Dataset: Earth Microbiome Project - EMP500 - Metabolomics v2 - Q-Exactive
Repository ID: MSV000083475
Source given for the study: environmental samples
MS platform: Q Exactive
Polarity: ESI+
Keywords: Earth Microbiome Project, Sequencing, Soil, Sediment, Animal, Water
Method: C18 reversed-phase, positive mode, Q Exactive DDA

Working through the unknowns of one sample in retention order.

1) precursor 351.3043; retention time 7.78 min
69.070	41	C5H9+
81.070	89	C6H9+
83.086	46	C6H11+
95.085	154	C7H11+
97.101	33	C7H13+
105.070	31	C8H9+
107.085	116	C8H11+
109.101	99	C8H13+
119.085	60	C9H11+
121.101	46
123.117	55
133.101	45
137.132	30	C10H17+
143.085	54	C11H11+
145.101	109	C11H13+
147.117	40	C11H15+
151.148	56	C11H19+
157.101	144	C12H13+
159.117	158	C12H15+
163.148	31	C12H19+
171.117	263	C13H15+
173.132	56	C13H17+
175.148	34	C13H19+
177.164	32	C13H21+
185.132	227	C14H17+
187.148	41	C14H19+
199.148	148	C15H19+
201.163	35	C15H21+
213.164	88	C16H21+
215.179	61	C16H23+
227.179	67	C17H23+
241.195	33	C18H25+
295.242	51	C22H31+ (loss of C4H8)
309.257	64	C23H33+ (loss of C3H6)
323.273	124	C24H35+ (loss of C2H4)
351.304	999	C26H39+ precursor
Interpretation: Tentative composition C26H39+.

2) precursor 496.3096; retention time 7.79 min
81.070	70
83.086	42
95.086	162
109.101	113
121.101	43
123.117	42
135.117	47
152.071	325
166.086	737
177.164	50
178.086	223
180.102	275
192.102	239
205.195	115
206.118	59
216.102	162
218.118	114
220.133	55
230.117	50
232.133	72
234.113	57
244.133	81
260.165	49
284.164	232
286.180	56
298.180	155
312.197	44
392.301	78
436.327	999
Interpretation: By mass alone: 152.071 C8H10NO2+, 109.101 C8H13+, 95.086 C7H11+, 81.070 C6H9+. Tentative formulas, best first: C23H46NO10+ (score 0.13, explains 87%). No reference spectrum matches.

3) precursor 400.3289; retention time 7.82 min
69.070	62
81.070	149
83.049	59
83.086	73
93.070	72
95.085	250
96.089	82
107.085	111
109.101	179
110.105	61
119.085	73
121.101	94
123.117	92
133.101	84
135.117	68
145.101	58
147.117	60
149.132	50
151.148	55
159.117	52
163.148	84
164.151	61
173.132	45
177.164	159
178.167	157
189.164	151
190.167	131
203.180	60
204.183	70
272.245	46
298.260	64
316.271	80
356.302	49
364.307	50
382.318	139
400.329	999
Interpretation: Composition C27H43O2+; not identified further. Class: Steroids and steroid derivatives. The selected precursor is its M+1 isotope peak.

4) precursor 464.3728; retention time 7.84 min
69.070	123	C5H9+
81.070	274	C6H9+
83.086	156	C6H11+
95.085	494	C7H11+
105.070	105	C8H9+
107.085	212	C8H11+
109.101	412	C8H13+
119.085	132	C9H11+
121.101	179
123.117	174
133.101	134
135.117	158
145.101	109	C11H13+
147.116	112	C11H15+
149.132	170	C11H17+
151.148	137	C11H19+
159.117	123	C12H15+
161.133	99	C12H17+
163.148	185	C12H19+
164.152	114
173.132	123	C13H17+
177.164	494	C13H21+
178.167	136
187.147	98	C14H19+
189.164	126	C14H21+
205.195	339	C15H25+
206.199	315
217.158	102	C15H21O+
219.210	134	C16H27+
220.215	97
325.290	149
344.266	103
351.304	211	C26H39+
369.316	999	C26H41O+ (loss of C2H9NO3)
404.266	201
423.286	137
Interpretation: [M+NH4]+ of C28H46O4; a weak lead is CCC1(C)CCCC2(C)C1CCC1(C)C3CC(O)C(C(C)=O)CC3(C)C(OC(C)=O)CC21 or something close to it.
Structure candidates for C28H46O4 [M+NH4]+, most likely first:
CCC1(C)CCCC2(C)C1CCC1(C)C3CC(O)C(C(C)=O)CC3(C)C(OC(C)=O)CC21 0.26
not listed 0.74

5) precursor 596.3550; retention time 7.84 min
428.292	319	C28H39NNaO+
446.303	51	C28H41NNaO2+
460.318	48	C29H43NNaO2+
488.313	249	C30H43NNaO3+
504.308	89	C30H43NNaO4+ (loss of C3H8O3)
520.339	267	C31H47NNaO4+ (loss of C2H4O3)
564.329	999	C32H47NNaO6+ (loss of CH4O)
596.355	568	C33H51NNaO7+ precursor
Interpretation: C33H51NNaO7+; most likely C33H51NO7 as [M+Na]+. No structure assigned.

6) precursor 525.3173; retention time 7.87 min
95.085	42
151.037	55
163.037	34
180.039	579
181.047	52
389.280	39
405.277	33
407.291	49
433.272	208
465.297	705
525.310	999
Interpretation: Neutral losses: C2H4O2 to 465.297. By mass alone: 95.085 C7H11+. No formula scored well. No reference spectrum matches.

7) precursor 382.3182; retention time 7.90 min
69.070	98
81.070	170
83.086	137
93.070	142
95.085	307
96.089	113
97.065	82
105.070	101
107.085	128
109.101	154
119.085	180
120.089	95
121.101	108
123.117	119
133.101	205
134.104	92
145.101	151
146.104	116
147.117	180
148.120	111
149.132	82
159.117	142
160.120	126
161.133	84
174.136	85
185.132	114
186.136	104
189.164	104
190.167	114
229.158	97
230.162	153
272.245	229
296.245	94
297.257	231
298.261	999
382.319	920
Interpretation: Tentative composition C27H41O+. The selected precursor is its M+1 isotope peak.

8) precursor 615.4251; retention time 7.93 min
81.070	119	C6H9+
83.049	125	C5H7O+
95.085	275	C7H11+
101.060	173	C5H9O2+
107.085	129	C8H11+
109.101	194	C8H13+
119.086	104	C9H11+
121.065	91	C8H9O+
121.101	112
123.117	136
133.101	118
135.080	134	C9H11O+
135.117	103
145.101	170	C11H13+
149.132	92	C11H17+
151.148	96	C11H19+
153.091	139	C9H13O2+
157.101	105	C12H13+
159.117	128	C12H15+
163.148	93	C12H19+
171.117	112	C13H15+
173.096	295	C12H13O+
173.132	89	C13H17+
177.164	184	C13H21+
183.117	112	C14H15+
185.132	148	C14H17+
199.148	97	C15H19+
205.195	153	C15H25+
227.143	200	C16H19O+
241.159	95	C17H21O+
271.242	104	C20H31+
337.289	98	C25H37+
339.268	96	C24H35O+
379.299	999	C27H39O+
397.310	142	C27H41O2+
497.362	143	C32H49O4+
Interpretation: C37H59O7+; most likely C37H58O7 as [M+H]+. No structure assigned. Class: Prenol lipids.

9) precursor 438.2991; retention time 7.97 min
69.070	22	C5H9+
81.070	51	C6H9+
83.085	26	C6H11+
93.070	20	C7H9+
95.086	80	C7H11+
107.085	24	C8H11+
109.101	52	C8H13+
121.101	33
123.117	50
133.100	32
135.117	38
137.133	37	C10H17+
145.101	20	C11H13+
148.120	20
149.132	27	C11H17+
152.070	22	C8H10NO2+
163.147	31	C12H19+
168.065	38	C8H10NO3+
180.064	22	C9H10NO3+
186.091	125	C12H12NO+
199.146	20
200.107	33	C13H14NO+
232.097	173	C13H14NO3+
246.112	75	C14H16NO3+
248.127	24
254.152	25
260.128	21	C15H18NO3+
273.248	29
274.142	27
300.159	66	C18H22NO3+
302.173	21
314.175	39	C19H24NO3+
328.189	20
392.293	22
410.305	82	C27H40NO2+ (loss of CO)
438.298	999	C28H40NO3+ precursor
Interpretation: Tentative composition C28H40NO3+. This scan alone may not settle the call.

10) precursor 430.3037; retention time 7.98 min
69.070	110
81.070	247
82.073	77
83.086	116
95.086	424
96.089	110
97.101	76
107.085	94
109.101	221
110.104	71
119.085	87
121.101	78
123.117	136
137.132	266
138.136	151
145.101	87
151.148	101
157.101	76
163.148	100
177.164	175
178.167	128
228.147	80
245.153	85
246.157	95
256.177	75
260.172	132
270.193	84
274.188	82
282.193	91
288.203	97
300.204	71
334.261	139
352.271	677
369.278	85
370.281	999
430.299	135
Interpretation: Composition C27H41O4+; not identified further. The selected precursor is its M+1 isotope peak.

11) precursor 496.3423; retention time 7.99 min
81.070	69	C6H9+
95.086	173	C7H11+
109.101	89	C8H13+
123.117	56
133.101	42
152.071	342	C8H10NO2+
166.086	846	C9H12NO2+
177.163	72	C13H21+
178.086	269	C10H12NO2+
180.102	347	C10H14NO2+
192.102	210	C11H14NO2+
205.196	101	C15H25+
206.118	65	C12H16NO2+
216.102	181	C13H14NO2+
218.117	148	C13H16NO2+
220.133	57	C13H18NO2+
230.118	52	C14H16NO2+
232.133	86	C14H18NO2+
234.112	70	C13H16NO3+
244.133	98	C15H18NO2+
260.163	54	C16H22NO2+
284.165	233	C18H22NO2+
286.180	76	C18H24NO2+
298.180	163	C19H24NO2+
312.194	43
435.287	43
436.328	999
Interpretation: Composition C31H46NO4+; not identified further.

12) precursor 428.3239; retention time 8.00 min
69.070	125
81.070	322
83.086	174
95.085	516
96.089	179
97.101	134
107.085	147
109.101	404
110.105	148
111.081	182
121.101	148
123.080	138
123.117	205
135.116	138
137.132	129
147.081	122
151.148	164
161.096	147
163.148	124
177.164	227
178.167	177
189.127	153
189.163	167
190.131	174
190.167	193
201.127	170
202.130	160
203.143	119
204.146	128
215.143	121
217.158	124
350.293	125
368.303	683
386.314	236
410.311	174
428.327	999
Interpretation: Composition C28H43O3+; not identified further. The selected precursor is its M+1 isotope peak.

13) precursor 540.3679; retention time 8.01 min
81.070	40	C6H9+
95.085	94	C7H11+
109.101	81	C8H13+
205.195	108	C15H25+
216.102	999	C13H14NO2+
217.109	52
230.117	53	C14H16NO2+
260.128	679	C15H18NO3+
284.164	54	C18H22NO2+
436.321	575	C29H42NO2+
480.347	962	C31H46NO3+ (loss of C2H4O2)
540.368	49	C33H50NO5+ precursor
Interpretation: C33H50NO5+; most likely C33H49NO5 as [M+H]+. No structure assigned.

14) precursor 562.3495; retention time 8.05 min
67.016	15	C2H4NaO+
95.085	30	C7H11+
109.101	18	C8H13+
123.117	17
194.094	16	C12H13NNa+
205.195	20	C15H25+
216.102	119	C13H14NO2+
238.083	44	C13H13NNaO2+
260.128	83	C15H18NO3+
282.061	17
282.109	16
414.315	71
436.315	55
458.302	360	C29H41NNaO2+
480.350	56
484.320	66
502.331	121	C33H44NO3+ (loss of H5NaO2)
518.323	16	C31H45NNaO4+ (loss of C2H4O)
562.348	999	C33H49NNaO5+ precursor
Interpretation: C33H49NNaO5+; most likely C33H49NO5 as [M+Na]+. No structure assigned. This ion alone may not settle the call.

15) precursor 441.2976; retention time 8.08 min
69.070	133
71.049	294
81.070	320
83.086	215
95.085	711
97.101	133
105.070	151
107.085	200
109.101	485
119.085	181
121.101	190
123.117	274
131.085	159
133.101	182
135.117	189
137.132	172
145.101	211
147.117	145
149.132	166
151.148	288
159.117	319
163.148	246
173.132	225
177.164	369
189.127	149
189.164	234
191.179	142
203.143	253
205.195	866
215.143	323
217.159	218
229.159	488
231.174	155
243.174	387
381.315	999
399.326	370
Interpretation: By mass alone: 173.132 C13H17+, 163.148 C12H19+, 159.117 C12H15+, 151.148 C11H19+, 149.132 C11H17+, 147.117 C11H15+, 145.101 C11H13+, 137.132 C10H17+, 131.085 C10H11+, 119.085 C9H11+, 109.101 C8H13+, 107.085 C8H11+, 105.070 C8H9+, 97.101 C7H13+, 95.085 C7H11+, 83.086 C6H11+, 81.070 C6H9+, 71.049 C4H7O+, 69.070 C5H9+. No formula scored well. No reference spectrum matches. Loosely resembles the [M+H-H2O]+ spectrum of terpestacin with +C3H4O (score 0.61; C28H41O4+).

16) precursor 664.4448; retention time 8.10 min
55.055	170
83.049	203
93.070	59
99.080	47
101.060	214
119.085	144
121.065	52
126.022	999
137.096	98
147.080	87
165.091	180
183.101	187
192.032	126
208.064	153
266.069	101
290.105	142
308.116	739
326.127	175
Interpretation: By mass alone: 137.096 C9H13O+, 121.065 C8H9O+, 119.085 C9H11+, 101.060 C5H9O2+, 93.070 C7H9+, 83.049 C5H7O+, 55.055 C4H7+. No formula scored well. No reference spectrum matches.
